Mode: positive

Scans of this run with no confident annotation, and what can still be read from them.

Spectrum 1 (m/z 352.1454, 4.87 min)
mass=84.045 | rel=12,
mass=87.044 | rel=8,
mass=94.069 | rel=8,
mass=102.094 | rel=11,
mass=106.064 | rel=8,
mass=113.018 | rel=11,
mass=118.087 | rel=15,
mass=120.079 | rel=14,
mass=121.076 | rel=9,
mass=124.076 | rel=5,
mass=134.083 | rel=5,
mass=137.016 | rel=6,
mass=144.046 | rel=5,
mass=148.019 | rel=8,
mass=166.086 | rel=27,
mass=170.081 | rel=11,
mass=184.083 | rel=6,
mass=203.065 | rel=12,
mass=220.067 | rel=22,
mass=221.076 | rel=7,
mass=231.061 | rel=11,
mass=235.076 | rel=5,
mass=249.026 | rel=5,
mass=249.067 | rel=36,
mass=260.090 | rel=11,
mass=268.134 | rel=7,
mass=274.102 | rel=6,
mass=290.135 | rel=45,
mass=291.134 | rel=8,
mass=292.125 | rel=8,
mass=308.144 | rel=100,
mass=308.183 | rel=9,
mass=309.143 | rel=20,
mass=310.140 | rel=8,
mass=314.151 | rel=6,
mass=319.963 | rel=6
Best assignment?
Low-mass fragments fit 118.087 C5H12NO2+, 87.044 C4H7O2+. No formula scored well. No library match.

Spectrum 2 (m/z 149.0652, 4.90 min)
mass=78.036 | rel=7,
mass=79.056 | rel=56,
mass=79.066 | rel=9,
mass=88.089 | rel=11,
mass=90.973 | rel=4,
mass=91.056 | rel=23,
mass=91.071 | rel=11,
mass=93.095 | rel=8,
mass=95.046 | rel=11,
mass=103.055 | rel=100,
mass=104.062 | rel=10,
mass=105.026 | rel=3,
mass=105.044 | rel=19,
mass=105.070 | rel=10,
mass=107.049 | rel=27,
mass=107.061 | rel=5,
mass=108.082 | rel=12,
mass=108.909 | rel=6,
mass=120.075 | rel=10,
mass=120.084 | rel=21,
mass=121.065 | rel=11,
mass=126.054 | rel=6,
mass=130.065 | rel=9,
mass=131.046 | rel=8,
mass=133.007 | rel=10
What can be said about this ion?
Tentative composition C6H13O2S+. A better scan would help confirm this. Much of the strong signal is not assigned to this ion.

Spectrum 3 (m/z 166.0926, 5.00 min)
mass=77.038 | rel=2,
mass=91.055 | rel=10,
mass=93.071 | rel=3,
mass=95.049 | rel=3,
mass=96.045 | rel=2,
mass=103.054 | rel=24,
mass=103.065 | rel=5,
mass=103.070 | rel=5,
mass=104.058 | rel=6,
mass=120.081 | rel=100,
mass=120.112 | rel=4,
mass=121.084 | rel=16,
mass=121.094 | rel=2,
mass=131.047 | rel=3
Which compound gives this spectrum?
Tentative composition C6H16NO2S+. Another ion of the same compound would help confirm this. Much of the strong signal is not assigned to this ion.

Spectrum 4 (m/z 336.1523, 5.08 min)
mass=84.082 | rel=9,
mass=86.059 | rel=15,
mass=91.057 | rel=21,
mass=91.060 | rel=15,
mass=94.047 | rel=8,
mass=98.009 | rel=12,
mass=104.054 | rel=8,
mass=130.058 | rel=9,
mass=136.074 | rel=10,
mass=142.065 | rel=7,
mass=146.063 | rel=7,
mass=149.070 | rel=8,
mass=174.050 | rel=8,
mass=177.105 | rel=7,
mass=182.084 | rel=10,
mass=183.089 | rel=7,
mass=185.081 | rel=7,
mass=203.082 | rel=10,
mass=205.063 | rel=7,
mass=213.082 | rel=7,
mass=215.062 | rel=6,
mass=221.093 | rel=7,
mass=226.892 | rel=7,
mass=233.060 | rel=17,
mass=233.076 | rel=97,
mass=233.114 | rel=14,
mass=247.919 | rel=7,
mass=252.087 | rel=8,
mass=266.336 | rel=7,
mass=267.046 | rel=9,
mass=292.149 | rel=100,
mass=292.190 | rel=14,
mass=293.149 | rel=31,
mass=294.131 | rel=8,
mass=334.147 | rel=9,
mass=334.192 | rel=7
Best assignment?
Low-mass fragments fit 86.059 C4H8NO+, 84.082 C5H10N+. No formula scored well. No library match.

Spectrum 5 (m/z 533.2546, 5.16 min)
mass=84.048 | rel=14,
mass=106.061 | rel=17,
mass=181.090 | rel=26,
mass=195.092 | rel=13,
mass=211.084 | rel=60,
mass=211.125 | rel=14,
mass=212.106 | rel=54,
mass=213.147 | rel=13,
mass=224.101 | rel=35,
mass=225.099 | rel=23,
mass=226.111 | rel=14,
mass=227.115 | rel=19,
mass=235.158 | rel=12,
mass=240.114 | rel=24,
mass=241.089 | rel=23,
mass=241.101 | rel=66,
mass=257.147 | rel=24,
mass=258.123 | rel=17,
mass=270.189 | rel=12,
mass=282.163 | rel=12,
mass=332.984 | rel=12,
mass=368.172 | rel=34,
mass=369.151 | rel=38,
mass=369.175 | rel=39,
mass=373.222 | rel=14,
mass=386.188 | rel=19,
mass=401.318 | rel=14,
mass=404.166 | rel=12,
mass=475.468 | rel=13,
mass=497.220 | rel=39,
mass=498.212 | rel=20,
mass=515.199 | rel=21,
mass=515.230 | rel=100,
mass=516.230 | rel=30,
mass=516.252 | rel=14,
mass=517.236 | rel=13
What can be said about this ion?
Precursor loses H2O + NH3 to 498.212. No formula scored well. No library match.

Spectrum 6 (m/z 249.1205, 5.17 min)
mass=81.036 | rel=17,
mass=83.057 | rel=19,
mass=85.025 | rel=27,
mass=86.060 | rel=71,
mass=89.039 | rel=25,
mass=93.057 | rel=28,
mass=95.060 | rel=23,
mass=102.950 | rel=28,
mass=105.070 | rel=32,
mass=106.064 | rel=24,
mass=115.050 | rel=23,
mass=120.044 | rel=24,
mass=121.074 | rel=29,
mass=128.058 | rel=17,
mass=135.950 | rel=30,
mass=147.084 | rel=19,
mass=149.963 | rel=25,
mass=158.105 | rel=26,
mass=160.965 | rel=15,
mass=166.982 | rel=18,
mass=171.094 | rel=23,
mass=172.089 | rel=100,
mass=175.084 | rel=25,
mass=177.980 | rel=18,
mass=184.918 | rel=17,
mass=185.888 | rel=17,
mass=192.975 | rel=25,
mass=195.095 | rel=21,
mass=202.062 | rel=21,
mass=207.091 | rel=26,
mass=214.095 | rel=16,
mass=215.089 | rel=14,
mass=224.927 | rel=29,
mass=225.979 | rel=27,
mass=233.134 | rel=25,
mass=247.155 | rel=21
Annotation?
Low-mass fragments fit 86.060 C4H8NO+. No formula scored well. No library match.

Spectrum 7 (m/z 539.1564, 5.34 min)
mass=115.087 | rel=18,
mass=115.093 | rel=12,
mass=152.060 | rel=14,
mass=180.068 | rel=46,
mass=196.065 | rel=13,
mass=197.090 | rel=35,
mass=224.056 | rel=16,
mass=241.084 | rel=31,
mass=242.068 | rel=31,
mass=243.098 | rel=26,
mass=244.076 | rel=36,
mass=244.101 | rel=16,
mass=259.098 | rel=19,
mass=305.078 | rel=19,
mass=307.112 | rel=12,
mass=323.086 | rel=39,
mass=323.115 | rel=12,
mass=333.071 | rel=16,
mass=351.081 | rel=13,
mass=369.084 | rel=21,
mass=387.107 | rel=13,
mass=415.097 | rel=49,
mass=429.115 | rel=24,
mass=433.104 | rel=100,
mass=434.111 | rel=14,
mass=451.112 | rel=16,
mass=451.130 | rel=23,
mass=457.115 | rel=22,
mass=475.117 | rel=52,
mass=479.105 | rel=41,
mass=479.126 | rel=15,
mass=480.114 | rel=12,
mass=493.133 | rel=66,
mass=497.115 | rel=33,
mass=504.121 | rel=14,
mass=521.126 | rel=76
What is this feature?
Low-mass fragments fit 115.087 C5H11N2O+. No formula scored well. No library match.

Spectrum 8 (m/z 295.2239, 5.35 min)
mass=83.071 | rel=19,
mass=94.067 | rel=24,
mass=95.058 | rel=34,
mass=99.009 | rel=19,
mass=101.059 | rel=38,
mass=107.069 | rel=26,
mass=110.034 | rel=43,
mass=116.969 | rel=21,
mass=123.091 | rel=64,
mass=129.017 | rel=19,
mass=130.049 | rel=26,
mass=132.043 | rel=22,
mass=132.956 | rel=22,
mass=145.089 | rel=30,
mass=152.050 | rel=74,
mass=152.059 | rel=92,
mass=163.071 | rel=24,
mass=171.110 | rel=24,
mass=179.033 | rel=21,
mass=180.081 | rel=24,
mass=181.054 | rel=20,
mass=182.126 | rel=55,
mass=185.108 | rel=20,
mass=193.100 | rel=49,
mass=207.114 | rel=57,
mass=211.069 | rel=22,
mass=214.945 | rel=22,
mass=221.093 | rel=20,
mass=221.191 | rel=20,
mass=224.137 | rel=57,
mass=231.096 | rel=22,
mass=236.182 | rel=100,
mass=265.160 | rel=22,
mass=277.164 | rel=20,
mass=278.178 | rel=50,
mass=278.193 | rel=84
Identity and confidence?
Precursor loses NH3 to 278.193. Low-mass fragments fit 107.069 C4H11O3+, 94.067 C6H8N+. No formula scored well. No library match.

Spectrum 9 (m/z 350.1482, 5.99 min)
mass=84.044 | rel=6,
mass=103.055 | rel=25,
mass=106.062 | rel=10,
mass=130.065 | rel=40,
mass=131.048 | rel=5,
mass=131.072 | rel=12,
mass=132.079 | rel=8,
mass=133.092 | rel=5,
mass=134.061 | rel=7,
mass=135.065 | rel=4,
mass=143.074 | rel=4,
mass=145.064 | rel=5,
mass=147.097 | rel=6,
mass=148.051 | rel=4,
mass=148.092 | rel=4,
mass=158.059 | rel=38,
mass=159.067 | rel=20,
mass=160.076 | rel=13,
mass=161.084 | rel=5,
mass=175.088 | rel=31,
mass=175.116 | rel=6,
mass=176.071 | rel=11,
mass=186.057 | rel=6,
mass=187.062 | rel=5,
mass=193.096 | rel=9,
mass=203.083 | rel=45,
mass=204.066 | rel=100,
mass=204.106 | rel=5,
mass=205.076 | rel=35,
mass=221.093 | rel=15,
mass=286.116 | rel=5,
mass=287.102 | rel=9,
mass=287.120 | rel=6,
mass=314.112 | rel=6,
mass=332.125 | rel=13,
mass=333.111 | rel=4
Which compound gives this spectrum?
No formula scored well. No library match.

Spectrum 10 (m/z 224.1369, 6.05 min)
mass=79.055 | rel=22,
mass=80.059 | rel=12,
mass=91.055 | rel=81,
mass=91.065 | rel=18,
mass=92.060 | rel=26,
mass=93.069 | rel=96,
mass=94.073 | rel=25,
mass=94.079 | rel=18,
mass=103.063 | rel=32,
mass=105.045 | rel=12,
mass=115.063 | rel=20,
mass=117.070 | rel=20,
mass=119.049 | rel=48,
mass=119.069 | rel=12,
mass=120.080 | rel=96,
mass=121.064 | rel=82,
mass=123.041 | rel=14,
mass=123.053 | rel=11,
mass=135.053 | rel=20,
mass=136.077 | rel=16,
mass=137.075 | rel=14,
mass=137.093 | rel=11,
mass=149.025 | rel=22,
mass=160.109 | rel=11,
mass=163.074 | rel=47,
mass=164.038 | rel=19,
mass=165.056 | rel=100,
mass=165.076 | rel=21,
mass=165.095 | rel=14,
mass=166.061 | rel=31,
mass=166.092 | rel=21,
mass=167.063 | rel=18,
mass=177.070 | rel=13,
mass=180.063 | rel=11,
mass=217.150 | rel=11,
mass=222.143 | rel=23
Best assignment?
No formula scored well. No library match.

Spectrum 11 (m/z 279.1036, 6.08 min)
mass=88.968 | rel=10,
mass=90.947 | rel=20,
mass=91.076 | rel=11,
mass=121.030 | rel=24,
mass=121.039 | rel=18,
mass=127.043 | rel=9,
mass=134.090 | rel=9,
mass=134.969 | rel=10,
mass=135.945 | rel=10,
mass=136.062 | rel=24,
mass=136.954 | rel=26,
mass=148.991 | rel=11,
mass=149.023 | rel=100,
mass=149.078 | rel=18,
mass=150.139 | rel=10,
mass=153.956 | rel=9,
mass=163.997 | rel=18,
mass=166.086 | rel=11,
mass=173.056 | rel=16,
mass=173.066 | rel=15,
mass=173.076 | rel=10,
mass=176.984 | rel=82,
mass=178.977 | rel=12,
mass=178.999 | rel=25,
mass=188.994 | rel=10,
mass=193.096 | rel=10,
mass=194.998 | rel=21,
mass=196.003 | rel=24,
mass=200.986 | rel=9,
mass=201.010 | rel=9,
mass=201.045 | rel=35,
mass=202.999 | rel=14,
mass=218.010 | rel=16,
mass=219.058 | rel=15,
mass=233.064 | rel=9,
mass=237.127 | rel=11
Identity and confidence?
Low-mass fragments fit 91.076 C4H11O2+. Formula candidates: C13H16ClN4O+ (score 0.26, explains 56%). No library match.

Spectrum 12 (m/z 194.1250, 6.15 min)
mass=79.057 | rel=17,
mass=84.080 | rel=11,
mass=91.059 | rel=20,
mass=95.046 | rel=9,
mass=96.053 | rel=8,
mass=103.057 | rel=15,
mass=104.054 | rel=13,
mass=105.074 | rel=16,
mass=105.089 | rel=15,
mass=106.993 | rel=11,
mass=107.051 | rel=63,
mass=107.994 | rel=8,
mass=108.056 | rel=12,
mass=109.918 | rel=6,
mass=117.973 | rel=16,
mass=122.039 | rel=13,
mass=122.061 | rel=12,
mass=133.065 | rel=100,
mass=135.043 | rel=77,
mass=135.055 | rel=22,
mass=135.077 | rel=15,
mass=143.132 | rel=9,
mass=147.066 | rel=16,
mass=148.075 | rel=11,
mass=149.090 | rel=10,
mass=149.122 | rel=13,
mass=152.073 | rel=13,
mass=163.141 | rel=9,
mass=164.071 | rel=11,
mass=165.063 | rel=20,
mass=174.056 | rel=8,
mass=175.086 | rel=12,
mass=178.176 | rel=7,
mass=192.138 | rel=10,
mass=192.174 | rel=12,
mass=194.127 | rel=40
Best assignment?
Low-mass fragments fit 149.090 C5H13N2O3+, 84.080 C5H10N+. No formula scored well. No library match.

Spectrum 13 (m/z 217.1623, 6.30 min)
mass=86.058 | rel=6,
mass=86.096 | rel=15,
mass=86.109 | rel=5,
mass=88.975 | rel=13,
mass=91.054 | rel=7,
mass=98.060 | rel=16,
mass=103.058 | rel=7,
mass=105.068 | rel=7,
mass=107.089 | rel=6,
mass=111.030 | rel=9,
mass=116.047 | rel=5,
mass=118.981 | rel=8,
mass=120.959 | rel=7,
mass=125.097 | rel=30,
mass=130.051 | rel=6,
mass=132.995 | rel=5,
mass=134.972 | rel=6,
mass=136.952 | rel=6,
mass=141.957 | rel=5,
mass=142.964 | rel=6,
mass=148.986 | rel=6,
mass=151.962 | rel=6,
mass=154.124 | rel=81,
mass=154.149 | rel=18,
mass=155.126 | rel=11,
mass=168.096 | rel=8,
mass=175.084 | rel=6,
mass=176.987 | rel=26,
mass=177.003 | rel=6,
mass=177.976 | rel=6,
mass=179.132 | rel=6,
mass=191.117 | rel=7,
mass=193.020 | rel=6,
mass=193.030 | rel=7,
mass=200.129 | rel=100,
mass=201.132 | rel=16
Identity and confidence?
Low-mass fragments fit 86.058 C4H8NO+. No formula scored well. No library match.

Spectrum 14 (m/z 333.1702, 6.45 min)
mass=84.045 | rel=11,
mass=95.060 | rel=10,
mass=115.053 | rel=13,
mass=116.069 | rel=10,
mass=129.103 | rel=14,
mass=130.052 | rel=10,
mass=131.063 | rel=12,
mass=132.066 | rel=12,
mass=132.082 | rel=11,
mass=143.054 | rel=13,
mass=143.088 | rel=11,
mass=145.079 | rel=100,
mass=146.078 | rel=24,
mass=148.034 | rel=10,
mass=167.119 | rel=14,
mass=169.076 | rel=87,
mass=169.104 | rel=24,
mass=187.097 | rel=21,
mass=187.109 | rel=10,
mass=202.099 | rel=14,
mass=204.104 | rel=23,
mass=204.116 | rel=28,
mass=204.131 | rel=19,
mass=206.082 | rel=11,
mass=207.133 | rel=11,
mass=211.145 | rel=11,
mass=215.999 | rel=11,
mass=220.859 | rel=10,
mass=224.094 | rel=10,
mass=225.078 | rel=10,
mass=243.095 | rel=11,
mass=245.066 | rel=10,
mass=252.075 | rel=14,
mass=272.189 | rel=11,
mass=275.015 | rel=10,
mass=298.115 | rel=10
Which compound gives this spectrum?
Precursor loses C6H10O4 to 187.109. Low-mass fragments fit 84.045 C4H6NO+. No formula scored well. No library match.

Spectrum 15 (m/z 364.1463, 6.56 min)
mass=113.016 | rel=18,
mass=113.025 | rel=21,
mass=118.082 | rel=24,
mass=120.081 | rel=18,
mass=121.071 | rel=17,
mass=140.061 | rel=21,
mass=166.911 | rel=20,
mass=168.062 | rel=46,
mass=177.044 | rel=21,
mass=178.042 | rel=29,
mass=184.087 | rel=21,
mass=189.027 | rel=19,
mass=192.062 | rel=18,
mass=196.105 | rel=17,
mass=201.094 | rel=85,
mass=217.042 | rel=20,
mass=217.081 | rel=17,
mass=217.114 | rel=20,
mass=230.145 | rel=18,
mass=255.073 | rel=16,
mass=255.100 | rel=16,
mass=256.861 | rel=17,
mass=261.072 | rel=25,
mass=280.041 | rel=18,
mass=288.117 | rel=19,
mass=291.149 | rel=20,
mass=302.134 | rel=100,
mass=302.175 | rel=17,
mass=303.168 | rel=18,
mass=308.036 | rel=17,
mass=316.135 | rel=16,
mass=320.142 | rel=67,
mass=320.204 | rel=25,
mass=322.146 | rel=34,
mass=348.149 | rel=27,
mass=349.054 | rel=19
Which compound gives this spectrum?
Low-mass fragments fit 113.025 C5H5O3+. No formula scored well. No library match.
